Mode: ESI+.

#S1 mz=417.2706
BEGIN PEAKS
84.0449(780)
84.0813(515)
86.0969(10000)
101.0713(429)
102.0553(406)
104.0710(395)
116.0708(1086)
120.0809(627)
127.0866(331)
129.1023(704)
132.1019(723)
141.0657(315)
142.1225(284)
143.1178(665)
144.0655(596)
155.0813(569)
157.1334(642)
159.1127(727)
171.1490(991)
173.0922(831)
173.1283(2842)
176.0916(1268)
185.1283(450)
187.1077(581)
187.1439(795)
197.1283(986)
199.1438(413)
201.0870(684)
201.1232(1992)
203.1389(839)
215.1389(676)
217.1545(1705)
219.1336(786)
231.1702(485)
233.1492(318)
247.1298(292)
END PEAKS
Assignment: C19H37N4O6+; most likely C19H36N4O6 as [M+H]+. No structure assigned. It comes off at 3.8 min.
Peak assignments: 231.1702 C11H23N2O3+ loss of C8H14N2O3; 219.1336 C9H19N2O4+ loss of C10H18N2O2; 217.1545 C10H21N2O3+; 215.1389 C10H19N2O3+; 203.1389 C9H19N2O3+; 201.1232 C9H17N2O3+; 201.0870 C8H13N2O4+; 199.1438 C10H19N2O2+; 197.1283 C10H17N2O2+; 187.1439 C9H19N2O2+; 187.1077 C8H15N2O3+; 185.1283 C9H17N2O2+; 176.0916 C7H14NO4+; 173.1283 C8H17N2O2+; 173.0922 C7H13N2O3+; 171.1490 C9H19N2O+; 159.1127 C7H15N2O2+; 157.1334 C8H17N2O+; 155.0813 C7H11N2O2+; 144.0655 C6H10NO3+; 132.1019 C6H14NO2+; 116.0708 C5H10NO2+; 102.0553 C4H8NO2+; 101.0713 C4H9N2O+; 86.0969 C5H12N+; 84.0813 C5H10N+; 84.0449 C4H6NO+

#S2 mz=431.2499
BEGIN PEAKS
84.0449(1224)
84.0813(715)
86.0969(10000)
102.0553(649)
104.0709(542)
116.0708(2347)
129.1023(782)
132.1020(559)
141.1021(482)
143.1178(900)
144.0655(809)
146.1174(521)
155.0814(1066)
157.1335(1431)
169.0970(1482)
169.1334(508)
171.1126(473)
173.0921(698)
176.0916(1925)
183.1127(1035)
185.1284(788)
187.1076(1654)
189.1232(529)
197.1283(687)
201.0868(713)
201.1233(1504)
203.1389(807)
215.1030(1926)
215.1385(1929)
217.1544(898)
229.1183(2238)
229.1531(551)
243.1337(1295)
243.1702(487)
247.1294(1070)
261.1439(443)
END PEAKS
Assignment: C19H35N4O7+; most likely C19H34N4O7 as [M+H]+. No structure assigned. A better scan would help confirm this. It comes off at 3.8 min.
Peak assignments: 261.1439 C11H21N2O5+ loss of C8H14N2O2; 247.1294 C10H19N2O5+ loss of C9H16N2O2; 243.1702 C12H23N2O3+ loss of C7H12N2O4; 243.1337 C11H19N2O4+ loss of C8H16N2O3; 229.1183 C10H17N2O4+; 217.1544 C10H21N2O3+; 215.1385 C10H19N2O3+; 215.1030 C9H15N2O4+; 203.1389 C9H19N2O3+; 201.1233 C9H17N2O3+; 201.0868 C8H13N2O4+; 197.1283 C10H17N2O2+; 189.1232 C8H17N2O3+; 187.1076 C8H15N2O3+; 185.1284 C9H17N2O2+; 183.1127 C9H15N2O2+; 176.0916 C7H14NO4+; 173.0921 C7H13N2O3+; 171.1126 C8H15N2O2+; 169.1334 C9H17N2O+; 169.0970 C8H13N2O2+; 157.1335 C8H17N2O+; 155.0814 C7H11N2O2+; 146.1174 C7H16NO2+; 144.0655 C6H10NO3+; 141.1021 C7H13N2O+; 132.1020 C6H14NO2+; 116.0708 C5H10NO2+; 104.0709 C4H10NO2+; 102.0553 C4H8NO2+; 86.0969 C5H12N+; 84.0813 C5H10N+; 84.0449 C4H6NO+

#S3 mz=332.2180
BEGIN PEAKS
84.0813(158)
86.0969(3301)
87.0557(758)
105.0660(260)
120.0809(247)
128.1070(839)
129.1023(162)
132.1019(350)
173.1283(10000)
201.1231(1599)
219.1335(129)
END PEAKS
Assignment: Tentatively Ser-Ile-Leu, CCC(C)C(NC(=O)C(N)CO)C(=O)NC(CC(C)C)C(=O)O or a related isomer (C15H29N3O5, [M+H]+). Likely class: Carboxylic acids and derivatives. It comes off at 3.8 min.
Peak assignments: 201.1231 C9H17N2O3+ loss of C6H13NO2; 173.1283 C8H17N2O2+ loss of C7H13NO3; 128.1070 C7H14NO+; 87.0557 C3H7N2O+; 86.0969 C5H12N+
Ranked candidates for C15H29N3O5 [M+H]+: Ser-Ile-Ile, CCC(C)C(NC(=O)C(NC(=O)C(N)CO)C(C)CC)C(=O)O: 16%; Ser-Ile-Leu, CCC(C)C(NC(=O)C(N)CO)C(=O)NC(CC(C)C)C(=O)O: 10%; Ser-Leu-Leu, CC(C)CC(NC(=O)C(CC(C)C)NC(=O)C(N)CO)C(=O)O: 4%; Ser-Leu-Ile, CCC(C)C(NC(=O)C(CC(C)C)NC(=O)C(N)CO)C(=O)O: 4%; not listed: 66%

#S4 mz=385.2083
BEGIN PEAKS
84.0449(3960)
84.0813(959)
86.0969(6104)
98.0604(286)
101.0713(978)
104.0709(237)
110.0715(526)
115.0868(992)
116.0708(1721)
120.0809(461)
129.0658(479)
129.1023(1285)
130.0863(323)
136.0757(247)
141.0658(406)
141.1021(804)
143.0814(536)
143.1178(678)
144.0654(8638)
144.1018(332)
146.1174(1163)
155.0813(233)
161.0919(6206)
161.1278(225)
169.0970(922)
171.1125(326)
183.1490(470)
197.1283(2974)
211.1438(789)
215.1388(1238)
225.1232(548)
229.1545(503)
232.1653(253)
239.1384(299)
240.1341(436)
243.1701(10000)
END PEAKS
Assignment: Ion formula probably C17H29N4O6+. It comes off at 3.8 min.
Peak assignments: 243.1701 C12H23N2O3+ loss of C5H6N2O3; 240.1341 C11H18N3O3+ loss of C6H11NO3; 229.1545 C11H21N2O3+ loss of C6H8N2O3; 225.1232 C11H17N2O3+ loss of C6H12N2O3; 215.1388 C10H19N2O3+ loss of C7H10N2O3; 211.1438 C11H19N2O2+ loss of C6H10N2O4; 197.1283 C10H17N2O2+ loss of C7H12N2O4; 183.1490 C10H19N2O+; 169.0970 C8H13N2O2+; 161.0919 C6H13N2O3+; 146.1174 C7H16NO2+; 144.0654 C6H10NO3+; 143.0814 C6H11N2O2+; 141.1021 C7H13N2O+; 141.0658 C6H9N2O2+; 129.0658 C5H9N2O2+; 116.0708 C5H10NO2+; 115.0868 C5H11N2O+; 110.0715 C5H8N3+; 101.0713 C4H9N2O+; 86.0969 C5H12N+; 84.0813 C5H10N+; 84.0449 C4H6NO+

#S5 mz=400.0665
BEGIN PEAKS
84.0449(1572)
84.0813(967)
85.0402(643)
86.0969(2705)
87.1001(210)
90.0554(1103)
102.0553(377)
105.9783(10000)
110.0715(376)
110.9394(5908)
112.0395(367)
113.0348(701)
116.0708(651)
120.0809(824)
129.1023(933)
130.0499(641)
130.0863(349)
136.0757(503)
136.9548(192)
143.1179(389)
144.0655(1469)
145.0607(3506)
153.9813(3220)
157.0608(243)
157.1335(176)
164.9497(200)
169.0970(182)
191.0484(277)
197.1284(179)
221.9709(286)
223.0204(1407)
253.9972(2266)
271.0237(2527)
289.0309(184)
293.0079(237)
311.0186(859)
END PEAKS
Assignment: C12H22N3O6S3+; most likely C12H21N3O6S3 as [M+H]+. No structure assigned. It comes off at 3.8 min.
Peak assignments: 311.0186 C9H15N2O4S3+ loss of C3H7NO2; 271.0237 C7H15N2O3S3+ loss of C5H7NO3; 253.9972 C7H12NO3S3+ loss of C5H10N2O3; 223.0204 C6H11N2O3S2+ loss of C6H11NO3S; 153.9813 C2H4NO5S+; 145.0607 C5H9N2O3+; 144.0655 C6H10NO3+; 136.0757 C8H10NO+; 130.0499 C5H8NO3+; 116.0708 C5H10NO2+; 113.0348 C4H5N2O2+; 105.9783 C2H4NS2+; 90.0554 C3H8NO2+; 86.0969 C5H12N+; 85.0402 C3H5N2O+; 84.0813 C5H10N+; 84.0449 C4H6NO+

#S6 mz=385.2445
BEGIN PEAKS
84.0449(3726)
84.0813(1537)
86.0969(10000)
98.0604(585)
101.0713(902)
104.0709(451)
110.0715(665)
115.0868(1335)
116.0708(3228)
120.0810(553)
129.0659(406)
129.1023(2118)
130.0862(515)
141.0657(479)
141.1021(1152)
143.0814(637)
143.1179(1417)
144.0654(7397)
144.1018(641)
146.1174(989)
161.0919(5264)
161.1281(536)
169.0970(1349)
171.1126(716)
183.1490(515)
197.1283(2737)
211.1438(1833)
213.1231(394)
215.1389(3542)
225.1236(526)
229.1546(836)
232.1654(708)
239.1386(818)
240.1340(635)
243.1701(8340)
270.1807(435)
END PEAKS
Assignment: Ion formula probably C18H33N4O5+. It comes off at 3.8 min.
Peak assignments: 270.1807 C13H24N3O3+ loss of C5H9NO2; 243.1701 C12H23N2O3+ loss of C6H10N2O2; 240.1340 C11H18N3O3+ loss of C7H15NO2; 239.1386 C12H19N2O3+ loss of C6H14N2O2; 232.1654 C10H22N3O3+ loss of C8H11NO2; 229.1546 C11H21N2O3+ loss of C7H12N2O2; 225.1236 C11H17N2O3+ loss of C7H16N2O2; 215.1389 C10H19N2O3+ loss of C8H14N2O2; 211.1438 C11H19N2O2+ loss of C7H14N2O3; 197.1283 C10H17N2O2+ loss of C8H16N2O3; 183.1490 C10H19N2O+; 171.1126 C8H15N2O2+; 169.0970 C8H13N2O2+; 161.1281 C7H17N2O2+; 161.0919 C6H13N2O3+; 146.1174 C7H16NO2+; 144.1018 C7H14NO2+; 144.0654 C6H10NO3+; 143.0814 C6H11N2O2+; 141.1021 C7H13N2O+; 141.0657 C6H9N2O2+; 130.0862 C6H12NO2+; 129.0659 C5H9N2O2+; 116.0708 C5H10NO2+; 115.0868 C5H11N2O+; 110.0715 C5H8N3+; 104.0709 C4H10NO2+; 101.0713 C4H9N2O+; 98.0604 C5H8NO+; 86.0969 C5H12N+; 84.0813 C5H10N+; 84.0449 C4H6NO+

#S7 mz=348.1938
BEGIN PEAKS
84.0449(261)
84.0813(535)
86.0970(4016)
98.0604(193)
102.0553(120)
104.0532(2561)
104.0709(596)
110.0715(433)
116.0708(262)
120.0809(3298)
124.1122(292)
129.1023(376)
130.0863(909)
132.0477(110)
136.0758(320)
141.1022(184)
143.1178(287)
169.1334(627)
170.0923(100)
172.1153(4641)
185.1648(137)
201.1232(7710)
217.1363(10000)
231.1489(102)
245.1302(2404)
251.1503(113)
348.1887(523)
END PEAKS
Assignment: Fragments with one fitting formula: 169.1334 C9H17N2O+, 130.0863 C6H12NO2+, 104.0709 C4H10NO2+. It comes off at 3.8 min.

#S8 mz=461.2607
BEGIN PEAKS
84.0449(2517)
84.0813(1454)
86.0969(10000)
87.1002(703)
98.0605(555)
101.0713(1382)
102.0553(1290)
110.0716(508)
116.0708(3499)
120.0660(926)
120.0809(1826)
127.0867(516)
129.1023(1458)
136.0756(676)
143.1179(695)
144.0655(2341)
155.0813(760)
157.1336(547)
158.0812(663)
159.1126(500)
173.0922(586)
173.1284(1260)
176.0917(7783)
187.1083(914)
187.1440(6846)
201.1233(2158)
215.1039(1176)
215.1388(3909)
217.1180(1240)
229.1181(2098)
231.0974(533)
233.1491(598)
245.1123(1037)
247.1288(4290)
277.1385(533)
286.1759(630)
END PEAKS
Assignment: Ion formula probably C20H37N4O8+. It comes off at 3.8 min.
Peak assignments: 286.1759 C13H24N3O4+ loss of C7H13NO4; 277.1385 C11H21N2O6+ loss of C9H16N2O2; 247.1288 C10H19N2O5+; 245.1123 C10H17N2O5+; 233.1491 C10H21N2O4+; 231.0974 C9H15N2O5+; 229.1181 C10H17N2O4+; 217.1180 C9H17N2O4+; 215.1388 C10H19N2O3+; 201.1233 C9H17N2O3+; 187.1440 C9H19N2O2+; 187.1083 C8H15N2O3+; 176.0917 C7H14NO4+; 173.1284 C8H17N2O2+; 173.0922 C7H13N2O3+; 159.1126 C7H15N2O2+; 158.0812 C7H12NO3+; 157.1336 C8H17N2O+; 155.0813 C7H11N2O2+; 144.0655 C6H10NO3+; 136.0756 C8H10NO+; 127.0867 C6H11N2O+; 116.0708 C5H10NO2+; 110.0716 C5H8N3+; 102.0553 C4H8NO2+; 101.0713 C4H9N2O+; 98.0605 C5H8NO+; 86.0969 C5H12N+; 84.0813 C5H10N+; 84.0449 C4H6NO+

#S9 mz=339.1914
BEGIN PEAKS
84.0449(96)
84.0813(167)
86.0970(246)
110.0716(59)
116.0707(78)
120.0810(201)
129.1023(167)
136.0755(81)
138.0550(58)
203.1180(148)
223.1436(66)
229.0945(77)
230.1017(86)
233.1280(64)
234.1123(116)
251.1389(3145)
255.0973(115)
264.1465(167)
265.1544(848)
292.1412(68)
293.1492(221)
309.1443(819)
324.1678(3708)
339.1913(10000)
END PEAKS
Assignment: Ion formula probably C17H27N2O5+. It comes off at 3.8 min.
Peak assignments: 339.1913 C17H27N2O5+ precursor; 324.1678 C16H24N2O5+•; 309.1443 C15H21N2O5+ loss of C2H6; 293.1492 C15H21N2O4+ loss of C2H6O; 265.1544 C14H21N2O3+ loss of C3H6O2; 251.1389 C13H19N2O3+ loss of C4H8O2; 203.1180 C12H15N2O+ loss of C5H12O4; 86.0970 C5H12N+; 84.0813 C5H10N+

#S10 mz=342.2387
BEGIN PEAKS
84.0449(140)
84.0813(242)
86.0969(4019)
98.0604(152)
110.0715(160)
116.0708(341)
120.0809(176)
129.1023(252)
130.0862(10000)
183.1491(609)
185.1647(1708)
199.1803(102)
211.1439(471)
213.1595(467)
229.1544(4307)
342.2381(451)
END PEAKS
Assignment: Tentatively Leu-Ile-Pro, CCC(C)C(NC(=O)C(N)CC(C)C)C(=O)N1CCCC1C(=O)O or a related isomer (C17H31N3O4, [M+H]+). Likely class: Carboxylic acids and derivatives. It comes off at 3.9 min.
Peak assignments: 342.2381 C17H32N3O4+ precursor; 229.1544 C11H21N2O3+ loss of C6H11NO; 213.1595 C11H21N2O2+ loss of C6H11NO2; 211.1439 C11H19N2O2+ loss of C6H13NO2; 185.1647 C10H21N2O+ loss of C7H11NO3; 183.1491 C10H19N2O+ loss of C7H13NO3; 130.0862 C6H12NO2+; 86.0969 C5H12N+

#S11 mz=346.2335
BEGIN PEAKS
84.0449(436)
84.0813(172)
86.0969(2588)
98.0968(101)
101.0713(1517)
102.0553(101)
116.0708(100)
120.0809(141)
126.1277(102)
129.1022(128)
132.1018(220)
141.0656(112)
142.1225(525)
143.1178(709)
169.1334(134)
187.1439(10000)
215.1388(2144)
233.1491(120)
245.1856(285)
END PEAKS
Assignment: Tentatively Thr-Ile-Leu, CCC(C)C(NC(=O)C(N)C(C)O)C(=O)NC(CC(C)C)C(=O)O or a related isomer (C16H31N3O5, [M+H]+). Likely class: Polypeptides. It comes off at 3.9 min.
Peak assignments: 215.1388 C10H19N2O3+ loss of C6H13NO2; 187.1439 C9H19N2O2+ loss of C7H13NO3; 142.1225 C8H16NO+; 101.0713 C4H9N2O+; 86.0969 C5H12N+; 84.0449 C4H6NO+
Ranked candidates for C16H31N3O5 [M+H]+: Thr-Ile-Leu, CCC(C)C(NC(=O)C(N)C(C)O)C(=O)NC(CC(C)C)C(=O)O: 9%; Thr-Ile-Ile, CCC(C)C(NC(=O)C(NC(=O)C(N)C(C)O)C(C)CC)C(=O)O: 5%; Thr-Leu-Leu, CC(C)CC(NC(=O)C(CC(C)C)NC(=O)C(N)C(C)O)C(=O)O: 5%; Thr-Leu-Ile, CCC(C)C(NC(=O)C(CC(C)C)NC(=O)C(N)C(C)O)C(=O)O: 4%; not listed: 77%

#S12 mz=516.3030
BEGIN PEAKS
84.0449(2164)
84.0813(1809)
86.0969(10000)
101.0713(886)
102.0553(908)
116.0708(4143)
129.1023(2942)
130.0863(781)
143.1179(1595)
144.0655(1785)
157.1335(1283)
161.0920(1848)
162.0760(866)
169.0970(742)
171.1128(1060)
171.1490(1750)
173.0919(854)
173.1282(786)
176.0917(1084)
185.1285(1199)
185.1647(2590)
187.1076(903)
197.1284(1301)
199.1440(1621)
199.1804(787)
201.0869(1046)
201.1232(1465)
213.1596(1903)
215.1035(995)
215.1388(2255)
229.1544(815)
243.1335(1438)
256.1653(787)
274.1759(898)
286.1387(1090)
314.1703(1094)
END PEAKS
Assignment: C23H42N5O8+; most likely C23H41N5O8 as [M+H]+. No structure assigned. A better scan would help confirm this. It comes off at 3.9 min.
Peak assignments: 314.1703 C14H24N3O5+; 286.1387 C12H20N3O5+; 274.1759 C12H24N3O4+; 256.1653 C12H22N3O3+; 243.1335 C11H19N2O4+; 229.1544 C11H21N2O3+; 215.1388 C10H19N2O3+; 215.1035 C9H15N2O4+; 213.1596 C11H21N2O2+; 201.1232 C9H17N2O3+; 201.0869 C8H13N2O4+; 199.1804 C11H23N2O+; 199.1440 C10H19N2O2+; 197.1284 C10H17N2O2+; 187.1076 C8H15N2O3+; 185.1647 C10H21N2O+; 185.1285 C9H17N2O2+; 176.0917 C7H14NO4+; 173.1282 C8H17N2O2+; 173.0919 C7H13N2O3+; 171.1490 C9H19N2O+; 171.1128 C8H15N2O2+; 169.0970 C8H13N2O2+; 162.0760 C6H12NO4+; 161.0920 C6H13N2O3+; 157.1335 C8H17N2O+; 144.0655 C6H10NO3+; 130.0863 C6H12NO2+; 116.0708 C5H10NO2+; 102.0553 C4H8NO2+; 101.0713 C4H9N2O+; 86.0969 C5H12N+; 84.0813 C5H10N+; 84.0449 C4H6NO+

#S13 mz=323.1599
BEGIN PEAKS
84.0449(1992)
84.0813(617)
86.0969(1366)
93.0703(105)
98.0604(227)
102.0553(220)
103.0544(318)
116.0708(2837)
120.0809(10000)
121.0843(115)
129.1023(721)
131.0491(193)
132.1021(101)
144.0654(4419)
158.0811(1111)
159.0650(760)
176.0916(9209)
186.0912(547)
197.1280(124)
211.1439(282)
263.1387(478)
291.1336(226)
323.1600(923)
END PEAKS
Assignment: Likely COC(=O)CCC(NC(=O)C(N)Cc1ccccc1)C(=O)OC or a close isomer (C16H22N2O5, [M+H]+). Likely class: Carboxylic acids and derivatives. It comes off at 3.9 min.
Peak assignments: 323.1600 C16H23N2O5+ precursor; 263.1387 C14H19N2O3+ loss of C2H4O2; 186.0912 C12H12NO+ loss of C4H11NO4; 176.0916 C7H14NO4+ loss of C9H9NO; 159.0650 C7H11O4+ loss of C9H12N2O; 158.0811 C7H12NO3+ loss of C9H11NO2; 144.0654 C6H10NO3+ loss of C10H13NO2; 116.0708 C5H10NO2+; 86.0969 C5H12N+; 84.0813 C5H10N+; 84.0449 C4H6NO+
Ranked candidates for C16H22N2O5 [M+H]+: COC(=O)CCC(NC(=O)C(N)Cc1ccccc1)C(=O)OC: 72%; not listed: 28%

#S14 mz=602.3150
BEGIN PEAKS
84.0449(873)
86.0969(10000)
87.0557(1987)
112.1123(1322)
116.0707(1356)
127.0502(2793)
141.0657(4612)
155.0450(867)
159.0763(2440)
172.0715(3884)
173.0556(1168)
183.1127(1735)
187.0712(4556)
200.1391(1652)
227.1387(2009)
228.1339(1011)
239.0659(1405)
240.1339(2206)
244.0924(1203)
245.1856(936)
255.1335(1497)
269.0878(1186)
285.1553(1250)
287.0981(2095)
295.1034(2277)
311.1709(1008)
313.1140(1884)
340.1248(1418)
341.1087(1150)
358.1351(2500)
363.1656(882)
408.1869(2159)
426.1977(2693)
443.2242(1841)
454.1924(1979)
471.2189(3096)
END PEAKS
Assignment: C25H44N7O10+; most likely C25H43N7O10 as [M+H]+. No structure assigned. It comes off at 4.0 min.
Peak assignments: 471.2189 C19H31N6O8+ loss of C6H13NO2; 454.1924 C19H28N5O8+ loss of C6H16N2O2; 443.2242 C18H31N6O7+ loss of C7H13NO3; 426.1977 C18H28N5O7+ loss of C7H16N2O3; 358.1351 C13H20N5O7+; 341.1087 C13H17N4O7+; 340.1248 C13H18N5O6+; 313.1140 C12H17N4O6+; 295.1034 C12H15N4O5+; 269.0878 C10H13N4O5+; 255.1335 C12H19N2O4+; 245.1856 C12H25N2O3+; 244.0924 C9H14N3O5+; 240.1339 C11H18N3O3+; 239.0659 C10H11N2O5+; 228.1339 C10H18N3O3+; 227.1387 C11H19N2O3+; 200.1391 C9H18N3O2+; 187.0712 C7H11N2O4+; 183.1127 C9H15N2O2+; 173.0556 C6H9N2O4+; 172.0715 C6H10N3O3+; 159.0763 C6H11N2O3+; 155.0450 C6H7N2O3+; 141.0657 C6H9N2O2+; 127.0502 C5H7N2O2+; 116.0707 C5H10NO2+; 112.1123 C7H14N+; 87.0557 C3H7N2O+; 86.0969 C5H12N+; 84.0449 C4H6NO+

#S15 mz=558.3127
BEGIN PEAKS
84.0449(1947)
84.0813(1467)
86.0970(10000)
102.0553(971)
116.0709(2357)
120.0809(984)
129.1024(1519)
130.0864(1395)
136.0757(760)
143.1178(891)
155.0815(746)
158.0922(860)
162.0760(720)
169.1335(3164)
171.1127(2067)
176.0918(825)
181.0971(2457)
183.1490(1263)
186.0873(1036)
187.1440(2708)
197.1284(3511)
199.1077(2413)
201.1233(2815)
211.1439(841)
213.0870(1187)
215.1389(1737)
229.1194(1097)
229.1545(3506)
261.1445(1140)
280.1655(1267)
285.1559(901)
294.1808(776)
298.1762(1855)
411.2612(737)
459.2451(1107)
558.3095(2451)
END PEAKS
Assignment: Fragments with one fitting formula: 171.1127 C8H15N2O2+, 169.1335 C9H17N2O+, 162.0760 C6H12NO4+, 158.0922 C6H12N3O2+, 155.0815 C7H11N2O2+, 136.0757 C8H10NO+, 130.0864 C6H12NO2+, 116.0709 C5H10NO2+, 102.0553 C4H8NO2+. It comes off at 4.0 min.

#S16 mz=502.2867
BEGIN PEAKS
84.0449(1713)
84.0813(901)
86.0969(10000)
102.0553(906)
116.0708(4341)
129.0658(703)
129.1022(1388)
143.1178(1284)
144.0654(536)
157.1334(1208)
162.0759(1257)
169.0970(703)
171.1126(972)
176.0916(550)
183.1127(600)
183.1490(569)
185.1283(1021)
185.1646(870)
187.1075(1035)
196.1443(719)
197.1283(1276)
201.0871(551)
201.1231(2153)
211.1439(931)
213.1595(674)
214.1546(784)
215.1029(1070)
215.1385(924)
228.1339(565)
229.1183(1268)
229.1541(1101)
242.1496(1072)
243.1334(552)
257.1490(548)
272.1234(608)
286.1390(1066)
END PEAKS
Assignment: Ion formula probably C22H40N5O8+. This spectrum alone may not be enough to confirm it. It comes off at 4.0 min.
Peak assignments: 286.1390 C12H20N3O5+; 272.1234 C11H18N3O5+; 257.1490 C12H21N2O4+; 243.1334 C11H19N2O4+; 242.1496 C11H20N3O3+; 229.1541 C11H21N2O3+; 229.1183 C10H17N2O4+; 228.1339 C10H18N3O3+; 215.1385 C10H19N2O3+; 215.1029 C9H15N2O4+; 214.1546 C10H20N3O2+; 213.1595 C11H21N2O2+; 211.1439 C11H19N2O2+; 201.1231 C9H17N2O3+; 201.0871 C8H13N2O4+; 197.1283 C10H17N2O2+; 196.1443 C10H18N3O+; 187.1075 C8H15N2O3+; 185.1646 C10H21N2O+; 185.1283 C9H17N2O2+; 183.1490 C10H19N2O+; 183.1127 C9H15N2O2+; 176.0916 C7H14NO4+; 171.1126 C8H15N2O2+; 169.0970 C8H13N2O2+; 162.0759 C6H12NO4+; 157.1334 C8H17N2O+; 144.0654 C6H10NO3+; 129.0658 C5H9N2O2+; 116.0708 C5H10NO2+; 102.0553 C4H8NO2+; 86.0969 C5H12N+; 84.0813 C5H10N+; 84.0449 C4H6NO+

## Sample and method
Source given for the study: environmental samples
MS platform: Q Exactive
Sample: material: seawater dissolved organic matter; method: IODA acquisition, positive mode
Project: IODA Seawater Metabolomics from California Redtide 2020
MassIVE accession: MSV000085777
